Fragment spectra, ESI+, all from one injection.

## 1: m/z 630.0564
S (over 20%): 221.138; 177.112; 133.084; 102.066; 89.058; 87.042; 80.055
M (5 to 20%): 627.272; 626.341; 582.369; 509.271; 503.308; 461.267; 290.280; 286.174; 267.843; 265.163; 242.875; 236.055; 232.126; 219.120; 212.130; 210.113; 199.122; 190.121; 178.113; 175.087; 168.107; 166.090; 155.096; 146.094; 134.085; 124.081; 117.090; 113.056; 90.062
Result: Fragments with one fitting formula: 89.058 C4H9O2+, 87.042 C4H7O2+. Eluted at 272 s.

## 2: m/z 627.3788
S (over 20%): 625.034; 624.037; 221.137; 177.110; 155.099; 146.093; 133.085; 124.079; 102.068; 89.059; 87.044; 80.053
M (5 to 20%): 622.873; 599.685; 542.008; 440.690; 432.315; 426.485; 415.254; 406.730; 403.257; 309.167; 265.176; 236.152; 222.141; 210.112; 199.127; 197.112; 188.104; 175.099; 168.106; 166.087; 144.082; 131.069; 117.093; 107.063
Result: Fragments with one fitting formula: 89.059 C4H9O2+, 87.044 C4H7O2+. Eluted at 272 s.

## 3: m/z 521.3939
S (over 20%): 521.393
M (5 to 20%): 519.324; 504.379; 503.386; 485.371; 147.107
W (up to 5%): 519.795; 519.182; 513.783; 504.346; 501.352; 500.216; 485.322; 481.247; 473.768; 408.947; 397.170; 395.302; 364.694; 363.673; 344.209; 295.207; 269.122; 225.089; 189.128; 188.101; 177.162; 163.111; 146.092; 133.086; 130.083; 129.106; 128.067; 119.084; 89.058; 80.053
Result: Composition C30H53N2O5+; not identified further. This scan alone may not settle the call. Eluted at 272 s.

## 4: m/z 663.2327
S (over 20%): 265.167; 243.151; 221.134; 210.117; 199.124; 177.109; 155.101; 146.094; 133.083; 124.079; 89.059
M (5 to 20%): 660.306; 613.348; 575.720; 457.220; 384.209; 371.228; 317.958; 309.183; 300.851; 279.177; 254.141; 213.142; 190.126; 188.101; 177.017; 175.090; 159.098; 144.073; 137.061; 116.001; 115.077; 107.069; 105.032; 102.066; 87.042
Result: Best ion formula, uncertain: C34H40NaO12+. Another ion of the same compound would help confirm this. Some main peaks are unassigned, so the spectrum may be mixed. Eluted at 273 s.

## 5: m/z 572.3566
S (over 20%): 572.356 [C33H50NO7+ (precursor)]; 554.347 [C33H48NO6+ (loss of H2O)]; 537.339; 536.336 [C33H46NO5+ (loss of 2 H2O)]; 519.329 [C30H47O7+ (loss of C3H3N)]; 518.329; 337.254; 182.083; 136.075 [C8H10NO+]; 133.085
M (5 to 20%): 569.269; 555.347; 520.346; 446.159; 380.228; 338.253 [C16H36NO6+]; 321.098 [C16H17O7+]; 318.185; 309.146 [C20H21O3+]; 293.223 [C22H29+]; 292.962; 227.136; 221.134; 209.133 [C16H17+]; 199.153; 183.095; 177.120; 168.108; 165.056; 161.131 [C12H17+]; 146.090; 144.075; 124.080; 102.070; 89.059; 87.043 [C4H7O2+]
Result: Best ion formula, uncertain: C33H50NO7+. Likely class: Steroids and steroid derivatives. Estimated probability 0.80. Eluted at 275 s.
Candidates for C33H49NO7 [M+H]+, with the chance of each: Tyr-CA, CC(CCC(=O)NC(Cc1ccc(O)cc1)C(=O)O)C1CCC2C3C(O)CC4CC(O)CCC4(C)C3CC(O)C12C (22%); none of these (78%)

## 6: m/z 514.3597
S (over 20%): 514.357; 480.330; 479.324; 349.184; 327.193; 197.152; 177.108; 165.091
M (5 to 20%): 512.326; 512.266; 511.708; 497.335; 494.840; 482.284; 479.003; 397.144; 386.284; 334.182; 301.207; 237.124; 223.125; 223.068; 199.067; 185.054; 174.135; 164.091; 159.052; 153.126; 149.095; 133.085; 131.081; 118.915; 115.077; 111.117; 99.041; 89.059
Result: Neutral losses: NH3 to 497.335, H2O + NH3 to 479.324. Fragments with one fitting formula: 111.117 C8H15+, 89.059 C4H9O2+. Eluted at 278 s.

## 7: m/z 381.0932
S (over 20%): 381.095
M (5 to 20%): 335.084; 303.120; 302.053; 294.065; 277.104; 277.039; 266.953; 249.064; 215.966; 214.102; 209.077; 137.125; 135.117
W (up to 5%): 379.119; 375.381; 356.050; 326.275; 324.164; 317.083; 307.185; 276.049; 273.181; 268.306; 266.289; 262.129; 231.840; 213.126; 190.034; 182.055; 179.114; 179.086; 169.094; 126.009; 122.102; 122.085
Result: Neutral losses: CH2O2 to 335.084. Fragments with one fitting formula: 135.117 C10H15+. Eluted at 288 s.

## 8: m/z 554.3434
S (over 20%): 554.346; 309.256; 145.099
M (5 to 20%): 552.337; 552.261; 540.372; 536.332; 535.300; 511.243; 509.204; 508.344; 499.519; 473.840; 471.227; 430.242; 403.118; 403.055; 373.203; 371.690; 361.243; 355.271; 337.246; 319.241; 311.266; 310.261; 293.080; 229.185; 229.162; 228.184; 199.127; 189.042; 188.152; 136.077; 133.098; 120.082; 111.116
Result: Composition C33H48NO6+; not identified further. This scan alone may not settle the call. Eluted at 293 s.

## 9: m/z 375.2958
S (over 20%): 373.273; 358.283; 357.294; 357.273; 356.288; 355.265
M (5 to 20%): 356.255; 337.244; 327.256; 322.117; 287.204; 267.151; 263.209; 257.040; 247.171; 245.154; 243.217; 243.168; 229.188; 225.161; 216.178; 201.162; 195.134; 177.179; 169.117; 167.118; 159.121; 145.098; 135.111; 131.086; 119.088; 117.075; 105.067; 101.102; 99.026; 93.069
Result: Fragments with one fitting formula: 135.111 C5H15N2O2+. Eluted at 295 s.

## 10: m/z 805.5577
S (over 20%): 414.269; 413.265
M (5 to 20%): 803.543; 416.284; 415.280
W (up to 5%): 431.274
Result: Best ion formula, uncertain: C48H76NaO8+. What was isolated is the M+2 isotope of that ion. Estimated probability 0.61. Eluted at 308 s.

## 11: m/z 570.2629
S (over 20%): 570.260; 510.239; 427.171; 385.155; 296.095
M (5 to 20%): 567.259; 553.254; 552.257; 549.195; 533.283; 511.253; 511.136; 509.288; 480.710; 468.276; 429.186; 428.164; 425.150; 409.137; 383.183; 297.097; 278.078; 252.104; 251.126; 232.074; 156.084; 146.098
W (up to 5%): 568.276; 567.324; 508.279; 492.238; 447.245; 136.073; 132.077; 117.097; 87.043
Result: Neutral losses: C2H4O2 to 510.239. Fragments with one fitting formula: 87.043 C4H7O2+. Eluted at 326 s.

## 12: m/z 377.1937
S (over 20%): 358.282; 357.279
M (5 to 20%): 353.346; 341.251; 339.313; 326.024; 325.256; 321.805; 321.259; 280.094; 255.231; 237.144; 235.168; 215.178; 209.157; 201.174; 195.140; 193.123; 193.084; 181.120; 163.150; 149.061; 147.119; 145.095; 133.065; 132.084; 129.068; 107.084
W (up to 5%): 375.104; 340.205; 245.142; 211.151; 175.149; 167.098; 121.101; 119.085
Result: Best ion formula, uncertain: C21H29O6+. This scan alone may not settle the call. Some main peaks are unassigned, so the spectrum may be mixed. Eluted at 332 s.

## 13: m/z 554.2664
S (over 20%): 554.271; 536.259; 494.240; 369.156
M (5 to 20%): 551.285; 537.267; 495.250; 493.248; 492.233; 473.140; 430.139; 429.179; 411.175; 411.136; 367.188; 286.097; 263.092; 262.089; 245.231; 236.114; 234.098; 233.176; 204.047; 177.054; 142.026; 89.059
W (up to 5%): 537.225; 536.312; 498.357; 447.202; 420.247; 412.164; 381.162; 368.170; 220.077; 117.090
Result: Neutral losses: C2H4O2 to 494.240. Fragments with one fitting formula: 89.059 C4H9O2+. Eluted at 342 s.

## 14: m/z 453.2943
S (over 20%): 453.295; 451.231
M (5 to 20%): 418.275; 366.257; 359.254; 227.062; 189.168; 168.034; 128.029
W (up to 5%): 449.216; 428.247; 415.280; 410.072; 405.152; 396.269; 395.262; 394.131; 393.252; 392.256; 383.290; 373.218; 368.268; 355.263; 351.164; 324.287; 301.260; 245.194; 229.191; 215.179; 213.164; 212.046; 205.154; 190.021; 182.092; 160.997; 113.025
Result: Best ion formula, uncertain: C22H42N2NaO6+. Another ion of the same compound would help confirm this. Eluted at 358 s.

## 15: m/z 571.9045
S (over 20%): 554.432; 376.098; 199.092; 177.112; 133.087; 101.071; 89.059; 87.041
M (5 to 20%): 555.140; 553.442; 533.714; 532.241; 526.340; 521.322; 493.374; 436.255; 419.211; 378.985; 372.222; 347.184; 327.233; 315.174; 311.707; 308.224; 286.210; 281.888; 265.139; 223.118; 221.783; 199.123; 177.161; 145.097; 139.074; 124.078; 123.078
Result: Fragments with one fitting formula: 101.071 C4H9N2O+, 89.059 C4H9O2+. Eluted at 404 s.

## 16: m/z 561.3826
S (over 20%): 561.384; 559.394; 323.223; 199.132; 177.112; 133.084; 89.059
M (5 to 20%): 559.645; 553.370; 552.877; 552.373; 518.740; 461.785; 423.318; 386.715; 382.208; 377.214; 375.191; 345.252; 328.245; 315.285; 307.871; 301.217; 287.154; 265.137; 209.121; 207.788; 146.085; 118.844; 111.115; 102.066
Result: Fragments with one fitting formula: 111.115 C8H15+, 89.059 C4H9O2+. Eluted at 405 s.

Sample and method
Source: Homo sapiens
Instrument: maXis impact HD
This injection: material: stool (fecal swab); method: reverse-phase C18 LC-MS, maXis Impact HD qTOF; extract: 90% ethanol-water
Title: American Gut Phase 1 - Metabolomics
